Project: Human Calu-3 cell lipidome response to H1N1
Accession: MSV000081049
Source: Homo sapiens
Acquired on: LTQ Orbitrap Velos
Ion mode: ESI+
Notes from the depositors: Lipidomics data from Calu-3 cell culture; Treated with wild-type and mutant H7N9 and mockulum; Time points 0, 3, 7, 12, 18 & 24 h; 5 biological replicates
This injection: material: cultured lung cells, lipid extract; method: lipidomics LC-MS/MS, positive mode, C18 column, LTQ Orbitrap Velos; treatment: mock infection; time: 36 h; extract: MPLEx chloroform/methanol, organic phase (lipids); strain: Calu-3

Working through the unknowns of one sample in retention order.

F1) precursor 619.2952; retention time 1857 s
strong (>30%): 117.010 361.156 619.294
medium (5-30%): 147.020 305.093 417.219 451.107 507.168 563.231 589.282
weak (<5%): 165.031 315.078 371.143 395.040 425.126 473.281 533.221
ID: Tentative composition C33H49O7P2+. This ion alone may not settle the call. Estimated probability 0.52.
Peak formulas, by exact mass: 619.294 = C33H49O7P2+ (precursor); 589.282 = C32H47O6P2+ loss of CH2O; 563.231 = C29H41O7P2+ loss of C4H8; 533.221 = C28H39O6P2+ loss of C5H10O; 507.168 = C25H33O7P2+ loss of C8H16; 451.107 = C21H25O7P2+ loss of C12H24; 417.219 = C24H34O4P+; 361.156 = C20H26O4P+; 305.093 = C16H18O4P+; 147.020 = C5H8O3P+

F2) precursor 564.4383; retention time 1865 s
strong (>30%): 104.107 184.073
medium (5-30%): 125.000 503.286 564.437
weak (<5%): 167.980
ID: Likely the lipid LPC O-22:1 (C30H62NO6P, [M+H]+). Estimated probability 0.80.
Peak formulas, by exact mass: 564.437 = C30H63NO6P+ (precursor); 184.073 = C5H15NO4P+; 125.000 = C2H6O4P+; 104.107 = C5H14NO+

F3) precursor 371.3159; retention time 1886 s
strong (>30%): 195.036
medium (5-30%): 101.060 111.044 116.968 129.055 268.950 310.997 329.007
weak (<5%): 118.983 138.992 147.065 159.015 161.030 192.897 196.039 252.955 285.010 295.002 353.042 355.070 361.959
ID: The ion is C22H43O4+. Some main peaks are unassigned, so the spectrum may be mixed.

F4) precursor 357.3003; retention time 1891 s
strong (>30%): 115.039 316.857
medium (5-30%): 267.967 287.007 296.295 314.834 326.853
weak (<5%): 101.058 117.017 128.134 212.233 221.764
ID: Tentative composition C21H41O4+. Estimated probability 0.62.
Peak formulas, by exact mass: 115.039 = C5H7O3+

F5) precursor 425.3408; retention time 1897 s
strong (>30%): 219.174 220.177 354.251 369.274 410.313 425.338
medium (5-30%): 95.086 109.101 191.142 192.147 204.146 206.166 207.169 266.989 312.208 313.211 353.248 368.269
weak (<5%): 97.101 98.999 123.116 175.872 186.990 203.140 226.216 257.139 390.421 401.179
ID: Small ions: 109.101 C8H13+, 95.086 C7H11+.

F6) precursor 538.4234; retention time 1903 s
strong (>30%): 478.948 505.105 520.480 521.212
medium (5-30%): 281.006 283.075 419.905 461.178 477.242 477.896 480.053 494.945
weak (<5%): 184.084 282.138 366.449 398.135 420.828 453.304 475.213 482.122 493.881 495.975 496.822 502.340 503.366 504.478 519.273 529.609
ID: The ion is C28H61NO6P+. A better scan would help confirm this.

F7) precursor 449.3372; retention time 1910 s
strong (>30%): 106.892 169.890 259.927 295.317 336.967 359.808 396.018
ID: Tentative composition C26H45N2O4+. A better scan would help confirm this.

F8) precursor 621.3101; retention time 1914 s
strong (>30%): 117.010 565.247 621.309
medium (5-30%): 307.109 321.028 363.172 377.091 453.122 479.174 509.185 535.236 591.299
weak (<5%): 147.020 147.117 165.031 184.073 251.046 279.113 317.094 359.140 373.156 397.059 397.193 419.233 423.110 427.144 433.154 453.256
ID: Precursor loses CH2O to 591.299, C4H8 to 565.247. Small ions: 147.117 C11H15+.

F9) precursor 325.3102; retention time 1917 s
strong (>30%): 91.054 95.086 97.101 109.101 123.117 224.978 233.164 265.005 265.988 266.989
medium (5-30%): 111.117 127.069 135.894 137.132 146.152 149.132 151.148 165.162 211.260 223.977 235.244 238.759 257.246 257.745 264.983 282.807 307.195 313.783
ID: Tentative composition C21H41O2+. The call may need more than this one scan.

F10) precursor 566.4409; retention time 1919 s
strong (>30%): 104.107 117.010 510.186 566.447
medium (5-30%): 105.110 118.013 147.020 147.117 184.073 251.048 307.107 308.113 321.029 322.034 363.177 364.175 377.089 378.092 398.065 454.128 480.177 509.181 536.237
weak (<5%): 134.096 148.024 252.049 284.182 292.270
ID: Small ions: 147.117 C11H15+, 104.107 C5H14NO+. Often a marker: 104.107 (choline); isomers are possible.

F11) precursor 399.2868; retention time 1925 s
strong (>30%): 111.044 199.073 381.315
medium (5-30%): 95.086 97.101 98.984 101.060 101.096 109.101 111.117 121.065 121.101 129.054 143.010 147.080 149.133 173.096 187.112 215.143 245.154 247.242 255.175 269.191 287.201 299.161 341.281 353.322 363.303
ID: Small ions: 149.133 C11H17+, 129.054 C6H9O3+, 121.101 C9H13+, 121.065 C8H9O+, 111.117 C8H15+, 111.044 C6H7O2+, 109.101 C8H13+, 101.096 C6H13O+, 101.060 C5H9O2+, 97.101 C7H13+, 95.086 C7H11+.

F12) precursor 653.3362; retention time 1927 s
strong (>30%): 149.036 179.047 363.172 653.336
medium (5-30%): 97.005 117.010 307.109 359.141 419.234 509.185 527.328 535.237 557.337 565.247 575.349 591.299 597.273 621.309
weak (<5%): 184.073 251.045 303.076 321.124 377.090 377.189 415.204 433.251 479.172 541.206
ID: Precursor loses CH4O to 621.309, C4H8 to 597.273.

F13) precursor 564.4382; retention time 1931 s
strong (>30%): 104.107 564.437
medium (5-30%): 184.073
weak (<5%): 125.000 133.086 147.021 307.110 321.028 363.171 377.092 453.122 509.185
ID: C30H63NO6P+; most likely C30H62NO6P as [M+H]+. No structure assigned. Class: Glycerophospholipids. Estimated probability 0.97.
Peak formulas, by exact mass: 564.437 = C30H63NO6P+ (precursor); 184.073 = C5H15NO4P+; 104.107 = C5H14NO+

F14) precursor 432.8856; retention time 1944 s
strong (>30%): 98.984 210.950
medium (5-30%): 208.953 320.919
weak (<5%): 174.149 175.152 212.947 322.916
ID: Reads as inorganic or metal-containing ion. Estimated probability 0.80.

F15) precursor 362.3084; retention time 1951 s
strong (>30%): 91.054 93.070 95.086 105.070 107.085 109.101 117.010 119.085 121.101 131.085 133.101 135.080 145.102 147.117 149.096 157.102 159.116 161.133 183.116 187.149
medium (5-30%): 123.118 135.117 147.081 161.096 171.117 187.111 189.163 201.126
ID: Small ions: 161.133 C12H17+, 159.116 C12H15+, 147.117 C11H15+, 145.102 C11H13+, 135.117 C10H15+, 135.080 C9H11O+, 133.101 C10H13+, 131.085 C10H11+, 121.101 C9H13+, 119.085 C9H11+, 109.101 C8H13+, 107.085 C8H11+, 105.070 C8H9+, 95.086 C7H11+, 93.070 C7H9+, 91.054 C7H7+. Often a marker: 91.054 (benzyl or tropylium); isomers are possible.

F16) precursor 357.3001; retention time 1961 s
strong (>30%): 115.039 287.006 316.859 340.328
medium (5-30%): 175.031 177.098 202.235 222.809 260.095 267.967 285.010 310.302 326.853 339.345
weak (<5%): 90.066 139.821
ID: Tentative composition C21H41O4+.

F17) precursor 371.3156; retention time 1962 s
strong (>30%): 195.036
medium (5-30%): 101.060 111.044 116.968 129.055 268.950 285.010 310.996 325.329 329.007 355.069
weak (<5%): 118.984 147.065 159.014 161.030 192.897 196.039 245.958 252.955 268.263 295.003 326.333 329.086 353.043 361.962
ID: The ion is C22H43O4+. Some main peaks are unassigned, so the spectrum may be mixed.

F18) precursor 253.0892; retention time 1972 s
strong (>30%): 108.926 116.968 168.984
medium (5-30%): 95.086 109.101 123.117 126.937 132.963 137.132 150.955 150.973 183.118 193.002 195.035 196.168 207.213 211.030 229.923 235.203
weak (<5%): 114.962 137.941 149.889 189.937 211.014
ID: Small ions: 123.117 C9H15+, 109.101 C8H13+, 95.086 C7H11+.

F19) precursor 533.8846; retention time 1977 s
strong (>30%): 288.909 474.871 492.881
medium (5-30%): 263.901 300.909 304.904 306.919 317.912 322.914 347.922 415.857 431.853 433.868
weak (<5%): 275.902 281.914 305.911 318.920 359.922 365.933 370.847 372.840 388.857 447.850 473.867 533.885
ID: Reads as inorganic or metal-containing ion. Estimated probability 0.80.
